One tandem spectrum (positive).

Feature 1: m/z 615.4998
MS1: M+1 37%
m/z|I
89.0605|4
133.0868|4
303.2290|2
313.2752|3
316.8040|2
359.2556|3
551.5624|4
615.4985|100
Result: Ion C37H68NaO5+, likely [M+Na]+ of C37H68O5; structure open. Class: Glycerolipids. A better scan would help confirm this. (p = 0.92). Observed at 711 s. Collision energy 25.
Assigned peaks: 313.2752 = C19H37O3+; 615.4985 = C37H68NaO5+ precursor

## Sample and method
Source: Mus musculus
MS platform: Thermo Q Exactive Plus Orbitrap
Sample: genotype: wild type; method: positive mode, reversed phase C18; time: 16 weeks; treatment: high-fat diet; material: liver; chromatography: Reversed phase; ACQUITY UPLC CSH C18 (100 x 2.1mm,1.7um)
Data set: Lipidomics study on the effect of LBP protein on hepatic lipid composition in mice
